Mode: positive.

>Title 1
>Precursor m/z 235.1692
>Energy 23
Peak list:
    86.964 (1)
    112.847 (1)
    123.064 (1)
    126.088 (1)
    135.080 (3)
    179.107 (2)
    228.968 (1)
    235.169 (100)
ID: Ion C15H23O2+, likely [M+H]+ of C15H22O2; structure open. This scan alone may not settle the call. (p = 0.79). Eluted at 5.4 min.
Peaks: 135.080 C9H11O+ loss of C6H12O; 179.107 C11H15O2+ loss of C4H8; 235.169 C15H23O2+ precursor
Possible structures for C15H22O2 [M+H]+ (probability): 3,5-Ditert-butyl-4-hydroxybenzaldehyde, CC(C)(C)c1cc(C=O)cc(C(C)(C)C)c1O (0.21); none of these (0.79)

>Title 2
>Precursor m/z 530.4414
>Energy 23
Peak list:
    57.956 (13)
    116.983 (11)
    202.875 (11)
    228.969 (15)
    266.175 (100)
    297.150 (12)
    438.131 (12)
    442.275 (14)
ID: Composition C30H60NO6+; not identified further. This scan alone may not settle the call. (p = 0.98). Eluted at 5.4 min.
Peaks: 266.175 C15H24NO3+

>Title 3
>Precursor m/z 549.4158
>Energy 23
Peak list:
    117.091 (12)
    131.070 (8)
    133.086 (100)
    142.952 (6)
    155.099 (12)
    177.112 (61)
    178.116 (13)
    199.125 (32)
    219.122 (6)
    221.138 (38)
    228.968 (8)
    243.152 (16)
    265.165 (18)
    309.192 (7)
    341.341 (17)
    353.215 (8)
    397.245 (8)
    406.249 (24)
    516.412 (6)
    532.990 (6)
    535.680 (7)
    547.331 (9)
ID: Likely multiply charged ion. This ion alone may not settle the call. (p = 0.90). Eluted at 5.5 min.

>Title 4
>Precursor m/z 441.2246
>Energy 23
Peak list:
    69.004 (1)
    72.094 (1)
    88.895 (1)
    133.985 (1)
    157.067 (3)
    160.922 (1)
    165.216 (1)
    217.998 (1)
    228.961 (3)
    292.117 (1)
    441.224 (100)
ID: Tentative composition C24H34NaO6+. This ion alone may not settle the call. Eluted at 5.5 min.

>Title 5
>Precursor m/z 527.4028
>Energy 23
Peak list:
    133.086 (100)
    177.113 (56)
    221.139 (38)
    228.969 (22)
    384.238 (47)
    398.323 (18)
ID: Likely multiply charged ion. This ion alone may not settle the call. (p = 0.90). Eluted at 5.5 min.

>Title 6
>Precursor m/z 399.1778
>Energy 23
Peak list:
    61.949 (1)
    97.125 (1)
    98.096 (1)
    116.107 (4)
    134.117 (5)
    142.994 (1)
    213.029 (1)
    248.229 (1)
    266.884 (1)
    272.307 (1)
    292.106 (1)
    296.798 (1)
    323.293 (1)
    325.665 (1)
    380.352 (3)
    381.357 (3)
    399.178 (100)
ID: Not annotated. Eluted at 5.5 min.

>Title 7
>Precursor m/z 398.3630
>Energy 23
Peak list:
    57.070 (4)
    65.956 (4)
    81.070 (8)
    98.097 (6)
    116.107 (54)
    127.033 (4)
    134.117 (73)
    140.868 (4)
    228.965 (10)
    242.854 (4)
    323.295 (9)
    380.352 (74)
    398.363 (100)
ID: A weak lead: FA 18:1 amide of diisopropanolamine, C24H47NO3, [M+H]+. (p = 0.62). Eluted at 5.5 min.
Peaks: 57.070 C4H9+; 81.070 C6H9+; 98.097 C6H12N+; 116.107 C6H14NO+; 134.117 C6H16NO2+; 323.295 C21H39O2+ loss of C3H9NO; 380.352 C24H46NO2+ loss of H2O; 398.363 C24H48NO3+ precursor

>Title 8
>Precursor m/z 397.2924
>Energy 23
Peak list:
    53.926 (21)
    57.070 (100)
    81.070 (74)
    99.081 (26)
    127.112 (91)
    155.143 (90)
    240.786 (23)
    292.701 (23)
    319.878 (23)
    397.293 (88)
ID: Tentative composition C23H41O5+. (p = 0.73). Eluted at 5.5 min.
Peaks: 57.070 C4H9+; 81.070 C6H9+; 99.081 C6H11O+; 127.112 C8H15O+; 155.143 C10H19O+; 397.293 C23H41O5+ precursor

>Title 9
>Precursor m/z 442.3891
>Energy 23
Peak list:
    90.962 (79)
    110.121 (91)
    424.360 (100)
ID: Tentative composition C26H52NO4+. Eluted at 5.5 min.

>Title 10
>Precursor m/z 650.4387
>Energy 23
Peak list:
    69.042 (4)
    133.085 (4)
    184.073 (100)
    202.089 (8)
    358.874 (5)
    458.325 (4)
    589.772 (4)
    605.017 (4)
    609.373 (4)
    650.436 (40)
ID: A weak lead: PC 25:1;O, C33H64NO9P, [M+H]+. (p = 0.57). Eluted at 5.5 min.
Peaks: 184.073 C5H15NO4P+; 458.325 C21H49NO7P+ loss of C12H16O2; 650.436 C33H65NO9P+ precursor

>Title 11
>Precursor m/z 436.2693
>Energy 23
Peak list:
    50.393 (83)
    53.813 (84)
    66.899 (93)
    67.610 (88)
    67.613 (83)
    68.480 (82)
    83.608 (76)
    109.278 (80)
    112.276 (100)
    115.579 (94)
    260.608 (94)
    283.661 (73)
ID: Tentative composition C24H38NO6+. This scan alone may not settle the call. Eluted at 5.6 min.

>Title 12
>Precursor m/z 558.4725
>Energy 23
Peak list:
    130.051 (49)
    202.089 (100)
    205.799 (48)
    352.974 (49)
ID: Composition C32H64NO6+; not identified further. This scan alone may not settle the call. Much of the strong signal is not assigned to this ion. Eluted at 5.6 min.

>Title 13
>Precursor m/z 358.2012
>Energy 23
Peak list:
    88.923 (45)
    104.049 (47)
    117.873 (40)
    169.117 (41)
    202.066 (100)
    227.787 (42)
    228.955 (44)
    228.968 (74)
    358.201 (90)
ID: Composition C21H28NO4+; not identified further. This scan alone may not settle the call. Eluted at 5.6 min.

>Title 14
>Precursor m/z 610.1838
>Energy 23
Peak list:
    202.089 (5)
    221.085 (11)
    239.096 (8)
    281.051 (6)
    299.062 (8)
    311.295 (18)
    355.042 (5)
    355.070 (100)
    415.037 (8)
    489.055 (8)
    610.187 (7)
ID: Likely siloxane background ion. (p = 0.95). Eluted at 5.6 min.

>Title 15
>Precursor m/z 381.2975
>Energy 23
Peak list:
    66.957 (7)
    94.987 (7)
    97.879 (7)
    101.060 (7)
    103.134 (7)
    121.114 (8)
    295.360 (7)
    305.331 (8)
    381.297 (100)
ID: Tentative composition C21H42NaO4+. This ion alone may not settle the call. Eluted at 5.6 min.

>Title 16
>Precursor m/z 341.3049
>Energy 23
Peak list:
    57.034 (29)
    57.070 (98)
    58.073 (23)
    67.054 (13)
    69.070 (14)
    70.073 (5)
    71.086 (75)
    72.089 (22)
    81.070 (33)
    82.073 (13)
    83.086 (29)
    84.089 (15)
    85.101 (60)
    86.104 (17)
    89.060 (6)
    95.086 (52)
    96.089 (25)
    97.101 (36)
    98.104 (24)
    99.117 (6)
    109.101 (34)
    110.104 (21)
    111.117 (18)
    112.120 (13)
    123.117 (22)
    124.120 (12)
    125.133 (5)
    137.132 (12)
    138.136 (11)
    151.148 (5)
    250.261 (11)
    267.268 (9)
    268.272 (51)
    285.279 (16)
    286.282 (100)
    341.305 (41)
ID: Composition C21H41O3+; not identified further. (p = 0.99). Eluted at 5.6 min.
Peaks: 57.034 C3H5O+; 57.070 C4H9+; 67.054 C5H7+; 69.070 C5H9+; 71.086 C5H11+; 81.070 C6H9+; 83.086 C6H11+; 85.101 C6H13+; 95.086 C7H11+; 97.101 C7H13+; 99.117 C7H15+; 109.101 C8H13+; 111.117 C8H15+; 123.117 C9H15+; 125.133 C9H17+; 137.132 C10H17+; 151.148 C11H19+ loss of C10H22O3; 267.268 C18H35O+ loss of C3H6O2; 285.279 C18H37O2+ loss of C3H4O; 341.305 C21H41O3+ precursor

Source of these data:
Sample origin: Homo sapiens
Acquired on: Thermo Orbitrap Exploris 240
Run details: treatment: mock infection; material: cultured fibroblast cells; strain: HFF-hTERT fibroblasts; time: 24 hours post infection; chromatography: Reversed phase; Phenomenex Kinetex C18 (100 x 2.1mm,2.6um)
Study: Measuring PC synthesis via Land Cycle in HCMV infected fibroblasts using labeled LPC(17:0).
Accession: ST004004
